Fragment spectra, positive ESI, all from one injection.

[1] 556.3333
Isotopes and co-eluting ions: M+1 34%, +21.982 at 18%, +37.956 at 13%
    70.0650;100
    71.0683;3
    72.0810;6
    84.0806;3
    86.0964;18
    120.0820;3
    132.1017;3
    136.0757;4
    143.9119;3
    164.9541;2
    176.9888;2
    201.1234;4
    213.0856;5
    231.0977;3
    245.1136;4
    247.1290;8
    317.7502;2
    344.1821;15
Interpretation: Ion C26H46N5O8+, likely [M+H]+ of C26H45N5O8; structure open. Retention 6.2 min. Collision energy 50.
Assigned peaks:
- 344.1821: C15H26N3O6+
- 247.1290: C10H19N2O5+
- 86.0964: C5H12N+
- 72.0810: C4H10N+
- 70.0650: C4H8N+

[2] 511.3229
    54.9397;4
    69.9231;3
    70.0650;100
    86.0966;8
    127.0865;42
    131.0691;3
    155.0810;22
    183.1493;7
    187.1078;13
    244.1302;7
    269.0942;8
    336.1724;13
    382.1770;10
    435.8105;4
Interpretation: Best ion formula, uncertain: C24H43N6O6+. This ion alone may not settle the call. The spectrum may be mixed. Retention 6.2 min. Collision energy 50.
Assigned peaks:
- 187.1078: C8H15N2O3+
- 183.1493: C10H19N2O+
- 155.0810: C7H11N2O2+
- 127.0865: C6H11N2O+
- 86.0966: C5H12N+
- 70.0650: C4H8N+

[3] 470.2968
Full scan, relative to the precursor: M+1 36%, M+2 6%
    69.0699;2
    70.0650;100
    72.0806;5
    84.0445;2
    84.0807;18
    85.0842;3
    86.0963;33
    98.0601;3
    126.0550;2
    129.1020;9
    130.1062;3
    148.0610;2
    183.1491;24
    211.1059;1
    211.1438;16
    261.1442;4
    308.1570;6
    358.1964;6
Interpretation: Best ion formula, uncertain: C22H40N5O6+. Retention 6.2 min. Collision energy 50.
Assigned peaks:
- 358.1964: C16H28N3O6+
- 308.1570: C10H22N5O6+
- 261.1442: C11H21N2O5+
- 211.1438: C11H19N2O2+
- 183.1491: C10H19N2O+
- 129.1020: C6H13N2O+
- 86.0963: C5H12N+
- 84.0807: C5H10N+
- 72.0806: C4H10N+
- 70.0650: C4H8N+

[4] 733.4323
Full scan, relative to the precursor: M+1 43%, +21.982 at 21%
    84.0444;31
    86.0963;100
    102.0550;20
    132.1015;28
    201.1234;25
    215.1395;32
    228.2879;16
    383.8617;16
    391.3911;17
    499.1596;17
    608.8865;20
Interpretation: Small ions: 132.1015 C6H14NO2+, 102.0550 C4H8NO2+, 86.0963 C5H12N+, 84.0444 C4H6NO+. Often a marker: 86.0963 (leucine or isoleucine immonium), 84.0444 (glutamate or glutamine fragment); isomers are possible. Formula: undetermined. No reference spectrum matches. Retention 6.3 min. Collision energy 50.

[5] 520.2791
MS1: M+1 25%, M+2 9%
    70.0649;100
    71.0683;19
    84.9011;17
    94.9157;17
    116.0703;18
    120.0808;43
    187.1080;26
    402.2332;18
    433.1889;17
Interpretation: Small ions: 120.0808 C8H10N+, 116.0703 C5H10NO2+, 70.0649 C4H8N+. Often a marker: 120.0808 (phenylalanine immonium), 70.0649 (proline immonium); isomers are possible. Formula: undetermined. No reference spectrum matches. Retention 6.1 min. Collision energy 50.

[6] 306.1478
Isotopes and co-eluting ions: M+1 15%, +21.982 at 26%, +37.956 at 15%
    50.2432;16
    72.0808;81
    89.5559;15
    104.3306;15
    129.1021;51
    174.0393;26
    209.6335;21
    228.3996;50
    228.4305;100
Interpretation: Best ion formula, uncertain: C12H24N3O4S+. Much of the strong signal is not assigned to this ion. Retention 6.2 min. Collision energy 50.

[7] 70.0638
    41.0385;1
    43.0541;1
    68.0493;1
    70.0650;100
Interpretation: Best ion formula, uncertain: C4H8N+. Retention 6.1 min. Collision energy 50.
Assigned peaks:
- 70.0650: C4H8N+ precursor
- 43.0541: C3H7+ (loss of HCN)
- 41.0385: C3H5+ (loss of CH3N)

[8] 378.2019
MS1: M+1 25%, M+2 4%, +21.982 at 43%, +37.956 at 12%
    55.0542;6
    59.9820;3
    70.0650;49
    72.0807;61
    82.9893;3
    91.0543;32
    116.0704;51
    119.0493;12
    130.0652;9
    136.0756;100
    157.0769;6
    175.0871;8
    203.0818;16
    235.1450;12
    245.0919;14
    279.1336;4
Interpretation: Tentatively Val-Tyr-Pro, CC(C)C(N)C(=O)NC(Cc1ccc(O)cc1)C(=O)N1CCCC1C(=O)O or a related isomer (C19H27N3O5, [M+H]+). Class: Carboxylic acids and derivatives. Retention 6.1 min. Collision energy 50.
Assigned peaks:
- 245.0919: C13H13N2O3+
- 203.0818: C11H11N2O2+
- 175.0871: C10H11N2O+
- 136.0756: C8H10NO+
- 130.0652: C9H8N+
- 119.0493: C8H7O+
- 116.0704: C5H10NO2+
- 91.0543: C7H7+
- 72.0807: C4H10N+
- 70.0650: C4H8N+
- 55.0542: C4H7+
Chance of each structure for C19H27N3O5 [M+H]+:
- Val-Tyr-Pro, CC(C)C(N)C(=O)NC(Cc1ccc(O)cc1)C(=O)N1CCCC1C(=O)O (0.52)
- Tyr-Val-Pro, CC(C)C(NC(=O)C(N)Cc1ccc(O)cc1)C(=O)N1CCCC1C(=O)O (0.05)
- other (0.43)

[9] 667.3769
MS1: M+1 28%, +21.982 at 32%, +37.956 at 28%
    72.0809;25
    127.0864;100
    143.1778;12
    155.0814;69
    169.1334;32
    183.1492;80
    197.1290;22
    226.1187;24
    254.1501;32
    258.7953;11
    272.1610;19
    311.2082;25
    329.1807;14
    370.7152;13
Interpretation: Ion C30H51N8O9+, likely [M+H]+ of C30H50N8O9; structure open. Class: Polypeptides. Retention 6.1 min. Collision energy 50.
Assigned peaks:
- 311.2082: C15H27N4O3+
- 254.1501: C12H20N3O3+
- 226.1187: C10H16N3O3+
- 197.1290: C10H17N2O2+
- 183.1492: C10H19N2O+
- 169.1334: C9H17N2O+
- 155.0814: C7H11N2O2+
- 127.0864: C6H11N2O+
- 72.0809: C4H10N+

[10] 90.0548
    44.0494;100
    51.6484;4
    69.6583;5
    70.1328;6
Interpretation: Ion C3H8NO2+, likely [M+H]+ of C3H7NO2; structure open. A better scan would help confirm this. Retention 6.2 min. Collision energy 50.
Assigned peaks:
- 44.0494: C2H6N+ (loss of CH2O2)
Chance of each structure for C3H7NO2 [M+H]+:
- Sarcosine, CNCC(=O)O (0.33)
- other (0.67)

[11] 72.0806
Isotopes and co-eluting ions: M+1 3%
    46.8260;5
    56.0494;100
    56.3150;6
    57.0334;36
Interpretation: Ion C4H10N+, likely [M+H]+ of C4H9N; structure open. Retention 6.3 min. Collision energy 50.
Assigned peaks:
- 56.0494: C3H6N+ (loss of CH4)

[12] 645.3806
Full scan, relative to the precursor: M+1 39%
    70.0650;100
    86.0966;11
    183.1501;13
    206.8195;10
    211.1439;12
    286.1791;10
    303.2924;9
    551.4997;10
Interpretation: Small ions: 86.0966 C5H12N+, 70.0650 C4H8N+. Often a marker: 70.0650 (proline immonium); isomers are possible. Tentative formulas, best first: C39H54N2O4P+ 0.25. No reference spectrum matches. Retention 6.1 min. Collision energy 50.

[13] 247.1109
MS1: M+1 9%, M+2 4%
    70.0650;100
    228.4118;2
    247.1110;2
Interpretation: Tentatively Methionylproline, CSCCC(N)C(=O)N1CCCC1C(=O)O or a related isomer (C10H18N2O3S, [M+H]+). Class: Carboxylic acids and derivatives. A better scan would help confirm this. Retention 6.1 min. Collision energy 50.
Assigned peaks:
- 247.1110: C10H19N2O3S+ precursor
- 70.0650: C4H8N+
Chance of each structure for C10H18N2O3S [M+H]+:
- Methionylproline, CSCCC(N)C(=O)N1CCCC1C(=O)O (0.68)
- Prolyl-Methionine, CSCCC(NC(=O)C1CCCN1)C(=O)O (0.04)
- other (0.28)

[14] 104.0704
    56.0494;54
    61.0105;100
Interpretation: Ion C4H10NO2+, likely [M+H]+ of C4H9NO2; structure open. Much of the strong signal is not assigned to this ion. The spectrum may be mixed. Retention 6.2 min. Collision energy 50.

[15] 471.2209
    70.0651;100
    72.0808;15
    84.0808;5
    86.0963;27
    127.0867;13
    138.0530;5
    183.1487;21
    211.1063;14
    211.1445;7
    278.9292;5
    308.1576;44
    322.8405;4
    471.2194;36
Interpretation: Ion C22H32N4NaO6+, likely [M+Na]+ of C22H32N4O6; structure open. Class: Polypeptides. The spectrum may be mixed. Retention 6.3 min. Collision energy 50.
Assigned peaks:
- 471.2194: C22H32N4NaO6+ precursor
- 308.1576: C13H23N3NaO4+
- 183.1487: C10H19N2O+
- 138.0530: C5H9NNaO2+
- 127.0867: C6H11N2O+
- 86.0963: C5H12N+
- 84.0808: C5H10N+
- 72.0808: C4H10N+
- 70.0651: C4H8N+

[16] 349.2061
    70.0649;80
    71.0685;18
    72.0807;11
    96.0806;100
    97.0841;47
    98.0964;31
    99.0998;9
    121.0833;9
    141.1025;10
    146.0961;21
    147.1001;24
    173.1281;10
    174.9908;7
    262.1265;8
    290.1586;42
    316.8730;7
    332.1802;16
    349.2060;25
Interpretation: The ion is C17H26N5O3+. The selected precursor is its M+1 isotope peak. Retention 6.2 min. Collision energy 50.

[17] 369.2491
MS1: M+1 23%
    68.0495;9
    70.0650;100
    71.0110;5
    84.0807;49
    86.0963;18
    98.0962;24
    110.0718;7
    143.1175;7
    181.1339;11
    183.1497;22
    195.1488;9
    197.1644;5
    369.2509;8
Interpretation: Best ion formula, uncertain: C18H33N4O4+. Retention 6.3 min. Collision energy 50.
Assigned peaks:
- 369.2509: C18H33N4O4+ precursor
- 197.1644: C11H21N2O+
- 195.1488: C11H19N2O+
- 183.1497: C10H19N2O+
- 181.1339: C10H17N2O+
- 143.1175: C7H15N2O+
- 110.0718: C5H8N3+
- 98.0962: C6H12N+
- 86.0963: C5H12N+
- 84.0807: C5H10N+
- 70.0650: C4H8N+
- 68.0495: C4H6N+

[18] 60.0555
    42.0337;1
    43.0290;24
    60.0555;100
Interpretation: The ion is CH6N3+. Class: Organonitrogen compounds. May be an in-source fragment. Retention 6.3 min. Collision energy 50.

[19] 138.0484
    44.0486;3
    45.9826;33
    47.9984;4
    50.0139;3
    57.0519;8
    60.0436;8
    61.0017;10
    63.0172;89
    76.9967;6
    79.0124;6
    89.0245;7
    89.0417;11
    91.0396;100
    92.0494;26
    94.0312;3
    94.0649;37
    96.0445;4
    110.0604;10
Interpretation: Precursor loses C2H5NO2 to 63.0172. Formula: undetermined. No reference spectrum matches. The spectrum may be mixed. Retention 6.1 min. Collision energy 50.

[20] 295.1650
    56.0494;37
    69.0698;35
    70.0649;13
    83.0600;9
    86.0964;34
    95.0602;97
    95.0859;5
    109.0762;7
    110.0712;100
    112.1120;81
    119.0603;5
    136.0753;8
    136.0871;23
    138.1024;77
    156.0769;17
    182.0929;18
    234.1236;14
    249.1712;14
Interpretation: The ion is C15H23N2O4+. Class: Carboxylic acids and derivatives. The spectrum may be mixed. Retention 6.1 min. Collision energy 50.
Assigned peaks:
- 182.0929: C10H14O3+•
- 136.0871: C9H12O+•
- 136.0753: C8H10NO+
- 119.0603: C7H7N2+
- 112.1120: C7H14N+
- 109.0762: C6H9N2+
- 95.0859: C7H11+
- 95.0602: C5H7N2+
- 86.0964: C5H12N+
- 83.0600: C4H7N2+
- 70.0649: C4H8N+
- 69.0698: C5H9+
- 56.0494: C3H6N+

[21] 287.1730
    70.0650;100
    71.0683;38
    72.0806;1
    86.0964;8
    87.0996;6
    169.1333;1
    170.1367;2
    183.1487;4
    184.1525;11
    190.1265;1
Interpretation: Small ions: 86.0964 C5H12N+, 70.0650 C4H8N+. Often a marker: 70.0650 (proline immonium); isomers are possible. Formula: undetermined. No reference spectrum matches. The spectrum may be mixed. Retention 6.1 min. Collision energy 50.

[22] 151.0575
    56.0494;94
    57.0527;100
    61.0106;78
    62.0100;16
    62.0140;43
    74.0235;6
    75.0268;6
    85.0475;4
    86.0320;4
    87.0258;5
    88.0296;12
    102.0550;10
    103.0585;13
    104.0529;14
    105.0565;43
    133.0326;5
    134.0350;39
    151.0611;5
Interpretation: Small ions: 74.0235 C2H4NO2+, 56.0494 C3H6N+. Formula: undetermined. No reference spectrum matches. The spectrum may be mixed. Retention 6.1 min. Collision energy 50.

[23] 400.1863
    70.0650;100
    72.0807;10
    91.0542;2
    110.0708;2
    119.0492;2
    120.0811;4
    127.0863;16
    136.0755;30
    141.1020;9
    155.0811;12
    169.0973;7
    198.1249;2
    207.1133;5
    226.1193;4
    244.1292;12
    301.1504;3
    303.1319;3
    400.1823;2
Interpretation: Small ions: 169.0973 C8H13N2O2+, 155.0811 C7H11N2O2+, 141.1020 C7H13N2O+, 136.0755 C8H10NO+, 127.0863 C6H11N2O+, 72.0807 C4H10N+, 70.0650 C4H8N+. Often a marker: 136.0755 (tyrosine immonium), 70.0650 (proline immonium); isomers are possible. Formula: undetermined. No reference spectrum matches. The spectrum may be mixed. Retention 6.1 min. Collision energy 50.

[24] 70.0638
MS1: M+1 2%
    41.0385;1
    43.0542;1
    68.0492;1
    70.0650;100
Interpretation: Best ion formula, uncertain: C4H8N+. Retention 6.2 min. Collision energy 50.
Assigned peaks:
- 70.0650: C4H8N+ precursor
- 43.0542: C3H7+ (loss of HCN)
- 41.0385: C3H5+ (loss of CH3N)

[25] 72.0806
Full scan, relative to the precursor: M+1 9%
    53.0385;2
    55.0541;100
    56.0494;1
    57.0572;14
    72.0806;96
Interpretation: The ion is C4H10N+. Retention 6.2 min. Collision energy 50.
Assigned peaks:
- 72.0806: C4H10N+ precursor
- 55.0541: C4H7+ (loss of NH3)

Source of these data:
Sample origin: Escherichia coli
Acquired on: Thermo Orbitrap Exploris 240
Strain: clinical isolate
Dose: 4x MIC
Time: 2 h
Material: culture supernatant
This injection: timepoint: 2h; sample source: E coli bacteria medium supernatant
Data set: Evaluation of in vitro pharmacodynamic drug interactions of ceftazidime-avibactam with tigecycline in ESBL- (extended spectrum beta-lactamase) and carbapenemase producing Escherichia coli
